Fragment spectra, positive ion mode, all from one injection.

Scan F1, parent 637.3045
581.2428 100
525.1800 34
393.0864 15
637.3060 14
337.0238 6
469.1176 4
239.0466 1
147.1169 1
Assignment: Ion formula probably C33H51O8P2+. Another ion of the same compound would help confirm this. Estimated probability 0.72. tR 8.0 min.
Peak formulas, by exact mass: 637.3060 precursor; 581.2428 C29H43O8P2+ (loss of C4H8); 525.1800 C25H35O8P2+ (loss of C8H16); 393.0864 C15H23O8P2+; 337.0238 C11H15O8P2+

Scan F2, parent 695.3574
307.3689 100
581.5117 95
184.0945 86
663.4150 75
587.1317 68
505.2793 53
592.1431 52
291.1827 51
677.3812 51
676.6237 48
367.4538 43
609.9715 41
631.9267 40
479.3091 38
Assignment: Ion formula probably C35H57N2O8P2+. Another ion of the same compound would help confirm this. Some main peaks are unassigned, so the spectrum may be mixed. tR 8.0 min.

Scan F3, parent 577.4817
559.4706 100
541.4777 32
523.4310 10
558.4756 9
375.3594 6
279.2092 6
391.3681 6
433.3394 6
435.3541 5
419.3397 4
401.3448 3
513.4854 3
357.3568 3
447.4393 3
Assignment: Ion formula probably C36H65O5+. Estimated probability 0.76. tR 8.0 min.
Peak formulas, by exact mass: 559.4706 C36H63O4+ (loss of H2O)

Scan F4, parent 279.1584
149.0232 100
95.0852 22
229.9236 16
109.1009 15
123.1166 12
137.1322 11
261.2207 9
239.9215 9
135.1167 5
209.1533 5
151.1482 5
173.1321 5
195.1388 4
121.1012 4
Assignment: C16H23O4+; most likely C16H22O4 as [M+H]+. No structure assigned. Likely class: Benzene and substituted derivatives. Estimated probability 0.98. tR 8.1 min.
Peak formulas, by exact mass: 209.1533 C13H21O2+ (loss of C3H2O2); 195.1388 C12H19O2+ (loss of C4H4O2); 173.1321 C13H17+ (loss of C3H6O4); 151.1482 C11H19+ (loss of C5H4O4); 149.0232 C8H5O3+ (loss of C8H18O); 137.1322 C10H17+ (loss of C6H6O4); 135.1167 C10H15+ (loss of C6H8O4); 123.1166 C9H15+ (loss of C7H8O4); 121.1012 C9H13+ (loss of C7H10O4); 109.1009 C8H13+ (loss of C8H10O4); 95.0852 C7H11+ (loss of C9H12O4)
Possible structures for C16H22O4 [M+H]+ (probability): Dibutyl phthalate, CCCCOC(=O)c1ccccc1C(=O)OCCCC 30%; Diisobutyl phthalate, CC(C)COC(=O)c1ccccc1C(=O)OCC(C)C 10%; MEHP, CCCCC(CC)COC(=O)c1ccccc1C(=O)O 4%; something else 56%

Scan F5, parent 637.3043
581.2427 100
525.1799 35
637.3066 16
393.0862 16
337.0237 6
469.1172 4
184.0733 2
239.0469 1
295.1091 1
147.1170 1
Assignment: Ion formula probably C33H51O8P2+. Another ion of the same compound would help confirm this. Estimated probability 0.69. tR 8.1 min.
Peak formulas, by exact mass: 637.3066 precursor; 581.2427 C29H43O8P2+ (loss of C4H8); 525.1799 C25H35O8P2+ (loss of C8H16); 393.0862 C15H23O8P2+; 337.0237 C11H15O8P2+

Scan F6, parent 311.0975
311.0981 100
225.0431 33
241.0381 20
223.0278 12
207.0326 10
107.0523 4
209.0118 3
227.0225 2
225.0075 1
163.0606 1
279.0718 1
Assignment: Likely siloxane background ion. Estimated probability 0.95. tR 8.2 min.

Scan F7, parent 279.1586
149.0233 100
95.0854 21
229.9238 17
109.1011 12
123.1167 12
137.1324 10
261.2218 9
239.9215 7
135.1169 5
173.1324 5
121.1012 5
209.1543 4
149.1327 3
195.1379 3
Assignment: C16H23O4+; most likely C16H22O4 as [M+H]+. No structure assigned. Likely class: Benzene and substituted derivatives. Estimated probability 0.97. tR 8.3 min.
Peak formulas, by exact mass: 173.1324 C13H17+ (loss of C3H6O4); 149.0233 C8H5O3+ (loss of C8H18O); 137.1324 C10H17+ (loss of C6H6O4); 135.1169 C10H15+ (loss of C6H8O4); 123.1167 C9H15+ (loss of C7H8O4); 121.1012 C9H13+ (loss of C7H10O4); 109.1011 C8H13+ (loss of C8H10O4); 95.0854 C7H11+ (loss of C9H12O4)
Possible structures for C16H22O4 [M+H]+ (probability): Dibutyl phthalate, CCCCOC(=O)c1ccccc1C(=O)OCCCC 30%; Diisobutyl phthalate, CC(C)COC(=O)c1ccccc1C(=O)OCC(C)C 10%; MEHP, CCCCC(CC)COC(=O)c1ccccc1C(=O)O 4%; something else 56%

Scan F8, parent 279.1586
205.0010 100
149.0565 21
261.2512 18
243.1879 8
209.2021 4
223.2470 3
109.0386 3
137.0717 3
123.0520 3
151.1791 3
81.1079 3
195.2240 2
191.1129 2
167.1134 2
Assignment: Ion formula C16H23O4+; adduct and structure open. This scan alone may not settle the call. Some main peaks are unassigned, so the spectrum may be mixed. tR 8.3 min.

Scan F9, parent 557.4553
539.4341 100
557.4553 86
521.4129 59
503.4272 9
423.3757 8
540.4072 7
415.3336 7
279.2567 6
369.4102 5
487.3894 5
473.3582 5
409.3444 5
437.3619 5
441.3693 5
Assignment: Ion formula C36H61O4+; adduct and structure open. Another ion of the same compound would help confirm this. Some main peaks are unassigned, so the spectrum may be mixed. tR 8.3 min.

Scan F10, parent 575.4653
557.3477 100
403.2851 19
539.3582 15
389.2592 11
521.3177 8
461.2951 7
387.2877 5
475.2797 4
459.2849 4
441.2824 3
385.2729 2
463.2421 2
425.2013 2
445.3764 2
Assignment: Ion formula C36H63O5+; adduct and structure open. This scan alone may not settle the call. Some main peaks are unassigned, so the spectrum may be mixed. tR 8.3 min.

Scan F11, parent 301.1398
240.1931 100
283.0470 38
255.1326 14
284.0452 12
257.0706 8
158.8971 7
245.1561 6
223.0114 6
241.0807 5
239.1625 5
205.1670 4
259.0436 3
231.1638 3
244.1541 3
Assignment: Ion formula probably C16H22NaO4+. Another ion of the same compound would help confirm this. Some main peaks are unassigned, so the spectrum may be mixed. tR 8.3 min.

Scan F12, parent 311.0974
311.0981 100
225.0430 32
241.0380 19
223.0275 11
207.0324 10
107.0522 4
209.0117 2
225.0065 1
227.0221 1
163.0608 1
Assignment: Likely siloxane background ion. Estimated probability 0.95. tR 8.3 min.

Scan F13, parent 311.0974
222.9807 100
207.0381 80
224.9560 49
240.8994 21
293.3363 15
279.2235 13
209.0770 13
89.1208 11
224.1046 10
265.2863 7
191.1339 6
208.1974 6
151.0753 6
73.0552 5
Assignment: Likely siloxane background ion. This scan alone may not settle the call. Estimated probability 0.93. tR 8.4 min.

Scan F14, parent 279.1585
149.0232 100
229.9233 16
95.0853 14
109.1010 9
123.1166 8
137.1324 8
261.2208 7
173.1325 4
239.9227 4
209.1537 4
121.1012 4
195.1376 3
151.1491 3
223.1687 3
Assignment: C16H23O4+; most likely C16H22O4 as [M+H]+. No structure assigned. Estimated probability 0.94. tR 8.4 min.
Peak formulas, by exact mass: 173.1325 C13H17+ (loss of C3H6O4); 149.0232 C8H5O3+ (loss of C8H18O); 137.1324 C10H17+ (loss of C6H6O4); 123.1166 C9H15+ (loss of C7H8O4); 109.1010 C8H13+ (loss of C8H10O4); 95.0853 C7H11+ (loss of C9H12O4)
Possible structures for C16H22O4 [M+H]+ (probability): Dibutyl phthalate, CCCCOC(=O)c1ccccc1C(=O)OCCCC 30%; Diisobutyl phthalate, CC(C)COC(=O)c1ccccc1C(=O)OCC(C)C 7%; MEHP, CCCCC(CC)COC(=O)c1ccccc1C(=O)O 5%; something else 58%

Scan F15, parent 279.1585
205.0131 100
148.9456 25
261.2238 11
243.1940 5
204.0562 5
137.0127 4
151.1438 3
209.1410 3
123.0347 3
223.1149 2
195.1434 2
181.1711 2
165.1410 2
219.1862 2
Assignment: Ion formula C16H23O4+; adduct and structure open. This scan alone may not settle the call. Some main peaks are unassigned, so the spectrum may be mixed. tR 8.4 min.

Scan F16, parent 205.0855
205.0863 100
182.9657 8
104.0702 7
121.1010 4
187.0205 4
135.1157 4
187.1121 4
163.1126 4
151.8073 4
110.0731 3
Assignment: Ion formula probably C12H13O3+. This scan alone may not settle the call. tR 8.4 min.

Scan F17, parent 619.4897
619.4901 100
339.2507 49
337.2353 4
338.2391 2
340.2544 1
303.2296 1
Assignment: Ion formula probably C36H68NaO6+. Estimated probability 0.61. tR 8.4 min.
Peak formulas, by exact mass: 619.4901 precursor; 339.2507 C18H36NaO4+; 337.2353 C18H34NaO4+

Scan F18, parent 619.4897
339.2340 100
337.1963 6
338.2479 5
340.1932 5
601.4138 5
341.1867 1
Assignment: Ion formula probably C36H68NaO6+. This scan alone may not settle the call. tR 8.5 min.

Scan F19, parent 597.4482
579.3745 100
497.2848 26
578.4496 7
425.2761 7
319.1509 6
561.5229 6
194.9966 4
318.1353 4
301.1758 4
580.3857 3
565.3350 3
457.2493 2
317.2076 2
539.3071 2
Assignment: Ion formula C36H62NaO5+; adduct and structure open. Another ion of the same compound would help confirm this. tR 8.5 min.

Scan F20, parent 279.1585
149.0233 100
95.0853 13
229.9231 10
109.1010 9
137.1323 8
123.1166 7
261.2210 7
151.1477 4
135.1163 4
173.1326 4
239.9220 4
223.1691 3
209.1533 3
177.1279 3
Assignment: C16H23O4+; most likely C16H22O4 as [M+H]+. No structure assigned. Likely class: Benzene and substituted derivatives. Estimated probability 0.94. tR 8.6 min.
Peak formulas, by exact mass: 149.0233 C8H5O3+ (loss of C8H18O); 137.1323 C10H17+ (loss of C6H6O4); 123.1166 C9H15+ (loss of C7H8O4); 109.1010 C8H13+ (loss of C8H10O4); 95.0853 C7H11+ (loss of C9H12O4)
Possible structures for C16H22O4 [M+H]+ (probability): Dibutyl phthalate, CCCCOC(=O)c1ccccc1C(=O)OCCCC 30%; Diisobutyl phthalate, CC(C)COC(=O)c1ccccc1C(=O)OCC(C)C 7%; MEHP, CCCCC(CC)COC(=O)c1ccccc1C(=O)O 5%; something else 58%

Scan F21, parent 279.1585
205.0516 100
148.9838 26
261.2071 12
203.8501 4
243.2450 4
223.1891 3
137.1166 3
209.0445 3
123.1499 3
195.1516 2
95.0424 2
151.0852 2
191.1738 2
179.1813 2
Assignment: Ion formula C16H23O4+; adduct and structure open. This scan alone may not settle the call. Some main peaks are unassigned, so the spectrum may be mixed. tR 8.6 min.

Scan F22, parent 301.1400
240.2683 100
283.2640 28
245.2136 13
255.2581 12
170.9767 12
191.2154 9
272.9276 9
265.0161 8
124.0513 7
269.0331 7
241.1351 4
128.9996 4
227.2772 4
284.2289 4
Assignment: Ion formula C16H22NaO4+; adduct and structure open. Another ion of the same compound would help confirm this. Some main peaks are unassigned, so the spectrum may be mixed. tR 8.6 min.

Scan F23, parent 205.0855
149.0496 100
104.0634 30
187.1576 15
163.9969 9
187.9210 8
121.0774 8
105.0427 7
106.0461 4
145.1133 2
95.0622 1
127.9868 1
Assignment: Ion formula probably C12H13O3+. This scan alone may not settle the call. Some main peaks are unassigned, so the spectrum may be mixed. tR 8.6 min.

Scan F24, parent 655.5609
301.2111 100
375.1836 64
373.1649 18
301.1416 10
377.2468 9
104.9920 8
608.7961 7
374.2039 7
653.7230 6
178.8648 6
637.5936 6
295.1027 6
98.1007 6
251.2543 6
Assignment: Ion formula probably C38H75N2O6+. This scan alone may not settle the call. Estimated probability 0.74. tR 8.7 min.
Peak formulas, by exact mass: 301.2111 C15H29N2O4+

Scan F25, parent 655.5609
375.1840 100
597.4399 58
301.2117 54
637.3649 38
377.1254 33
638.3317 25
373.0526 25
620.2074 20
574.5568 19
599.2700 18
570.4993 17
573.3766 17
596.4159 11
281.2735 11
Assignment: Ion formula probably C38H75N2O6+. This scan alone may not settle the call. Some main peaks are unassigned, so the spectrum may be mixed. tR 8.7 min.

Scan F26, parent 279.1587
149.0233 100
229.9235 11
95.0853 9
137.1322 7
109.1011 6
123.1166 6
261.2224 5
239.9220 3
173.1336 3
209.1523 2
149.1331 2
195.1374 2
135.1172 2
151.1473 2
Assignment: C16H23O4+; most likely C16H22O4 as [M+H]+. No structure assigned. Likely class: Benzene and substituted derivatives. Estimated probability 0.95. tR 8.7 min.
Peak formulas, by exact mass: 149.0233 C8H5O3+ (loss of C8H18O); 137.1322 C10H17+ (loss of C6H6O4); 123.1166 C9H15+ (loss of C7H8O4); 109.1011 C8H13+ (loss of C8H10O4); 95.0853 C7H11+ (loss of C9H12O4)
Possible structures for C16H22O4 [M+H]+ (probability): Dibutyl phthalate, CCCCOC(=O)c1ccccc1C(=O)OCCCC 30%; Diisobutyl phthalate, CC(C)COC(=O)c1ccccc1C(=O)OCC(C)C 7%; MEHP, CCCCC(CC)COC(=O)c1ccccc1C(=O)O 5%; something else 58%

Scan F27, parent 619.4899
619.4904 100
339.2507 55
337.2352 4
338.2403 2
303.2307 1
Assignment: Ion formula probably C36H68NaO6+. This scan alone may not settle the call. Estimated probability 0.88. tR 8.8 min.
Peak formulas, by exact mass: 619.4904 precursor; 339.2507 C18H36NaO4+; 337.2352 C18H34NaO4+

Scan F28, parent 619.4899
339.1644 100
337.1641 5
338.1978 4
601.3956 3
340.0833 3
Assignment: Ion formula probably C36H68NaO6+. This scan alone may not settle the call. Some main peaks are unassigned, so the spectrum may be mixed. tR 8.8 min.

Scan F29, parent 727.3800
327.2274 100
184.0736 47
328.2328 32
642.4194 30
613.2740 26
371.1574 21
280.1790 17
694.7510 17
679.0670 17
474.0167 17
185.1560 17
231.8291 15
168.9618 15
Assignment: Candidate ion formulas, none certain: C34H60N2NaO11S+, score 0.28. tR 8.8 min.

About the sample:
Sample origin: Homo sapiens
Instrument: LTQ Velos ETD
Sample: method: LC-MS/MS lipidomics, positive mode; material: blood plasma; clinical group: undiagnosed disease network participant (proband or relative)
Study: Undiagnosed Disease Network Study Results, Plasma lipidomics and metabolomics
